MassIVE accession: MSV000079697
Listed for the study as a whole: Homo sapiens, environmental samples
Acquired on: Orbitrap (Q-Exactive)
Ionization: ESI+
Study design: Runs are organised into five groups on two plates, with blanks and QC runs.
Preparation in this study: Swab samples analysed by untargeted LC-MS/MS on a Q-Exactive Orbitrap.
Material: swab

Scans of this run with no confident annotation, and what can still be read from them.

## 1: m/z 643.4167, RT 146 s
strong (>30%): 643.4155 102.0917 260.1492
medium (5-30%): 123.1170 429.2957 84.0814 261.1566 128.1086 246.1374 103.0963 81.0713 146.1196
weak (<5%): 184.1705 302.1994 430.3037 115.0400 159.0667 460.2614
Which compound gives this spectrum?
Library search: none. No formula scored well. Small ions: 102.0917 C5H12NO+, 84.0814 C5H10N+.

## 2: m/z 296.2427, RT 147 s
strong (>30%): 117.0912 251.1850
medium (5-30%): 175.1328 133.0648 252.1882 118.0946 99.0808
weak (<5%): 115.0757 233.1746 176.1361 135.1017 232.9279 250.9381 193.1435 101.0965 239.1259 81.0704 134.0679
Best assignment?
Tentatively CCOCC(C)OCC(C)OCC(C)OCC(C)O (C14H30O5, [M+NH4]+). Class: Organooxygen compounds. (p = 0.61).
Possible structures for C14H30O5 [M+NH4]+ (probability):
CCOCC(C)OCC(C)OCC(C)OCC(C)O 0.61
2-[2-[2-(2-ethoxypropoxy)propoxy]propoxy]propan-1-ol, CCOC(C)COC(C)COC(C)COC(C)CO 0.06
not listed 0.33
Peak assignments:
99.0808 C6H11O+
115.0757 C6H11O2+
117.0912 C6H13O2+
251.1850 C12H27O5+ (loss of C2H7N)

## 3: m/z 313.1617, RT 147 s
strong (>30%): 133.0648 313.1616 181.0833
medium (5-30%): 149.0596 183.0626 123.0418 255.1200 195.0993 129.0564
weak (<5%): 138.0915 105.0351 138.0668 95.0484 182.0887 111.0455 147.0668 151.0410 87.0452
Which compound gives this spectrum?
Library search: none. No formula scored well.

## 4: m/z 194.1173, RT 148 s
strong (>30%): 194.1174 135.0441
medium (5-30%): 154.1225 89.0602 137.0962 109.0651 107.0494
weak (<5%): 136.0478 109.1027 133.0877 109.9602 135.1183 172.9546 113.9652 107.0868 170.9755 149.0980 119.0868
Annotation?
Likely formula C11H15NO2 ([M+H]+, ion C11H16NO2+). (p = 0.84).
Peak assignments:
107.0494 C7H7O+ (loss of C4H9NO)
107.0868 C8H11+ (loss of C3H5NO2)
109.0651 C7H9O+ (loss of C4H7NO)
119.0868 C9H11+ (loss of C2H5NO2)
135.0441 C8H7O2+ (loss of C3H9N)
137.0962 C9H13O+ (loss of C2H3NO)
194.1174 precursor

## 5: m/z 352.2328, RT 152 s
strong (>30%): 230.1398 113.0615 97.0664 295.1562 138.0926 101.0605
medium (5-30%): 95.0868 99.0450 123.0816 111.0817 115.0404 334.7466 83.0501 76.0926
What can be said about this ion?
Best ion formula, uncertain: C16H34NO7+. Another ion of the same compound would help confirm this. Some main peaks are unassigned, so the spectrum may be mixed.

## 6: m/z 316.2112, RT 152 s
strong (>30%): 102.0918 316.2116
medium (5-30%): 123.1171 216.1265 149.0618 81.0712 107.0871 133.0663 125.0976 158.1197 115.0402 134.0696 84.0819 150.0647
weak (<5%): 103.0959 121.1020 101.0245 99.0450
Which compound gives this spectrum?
Likely formula C16H29NO5 ([M+H]+, ion C16H30NO5+). A better scan would help confirm this. (p = 0.91).
Possible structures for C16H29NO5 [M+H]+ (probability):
COC(=O)CCC(=O)OCCN1C(C)(C)CC(O)CC1(C)C 0.40
C=C(CC(=O)OC)OOCCN1C(C)(C)CC(O)CC1(C)C 0.04
not listed 0.56
Peak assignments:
84.0819 C5H10N+
102.0918 C5H12NO+
115.0402 C5H7O3+
316.2116 precursor

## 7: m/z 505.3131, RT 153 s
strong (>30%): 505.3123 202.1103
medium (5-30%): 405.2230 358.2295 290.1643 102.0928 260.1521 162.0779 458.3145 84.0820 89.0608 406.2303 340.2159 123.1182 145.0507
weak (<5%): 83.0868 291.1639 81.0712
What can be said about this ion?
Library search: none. No formula scored well. Small ions: 162.0779 C7H8N5+.

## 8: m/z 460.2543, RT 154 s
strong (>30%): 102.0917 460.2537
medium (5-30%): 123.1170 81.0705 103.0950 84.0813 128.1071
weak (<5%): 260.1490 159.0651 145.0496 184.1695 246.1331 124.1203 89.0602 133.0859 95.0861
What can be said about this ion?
Best ion formula, uncertain: C22H38NO9+. A better scan would help confirm this. (p = 0.69).
Possible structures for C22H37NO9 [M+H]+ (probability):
COC(=O)CCC(=O)OCCOC(=O)CCC(=O)OCCN1C(C)(C)CC(O)CC1(C)C (in silico) 0.11
not listed 0.89
Peak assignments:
81.0705 C6H9+
84.0813 C5H10N+
102.0917 C5H12NO+
128.1071 C7H14NO+
159.0651 C7H11O4+
260.1490 C12H22NO5+
460.2537 precursor
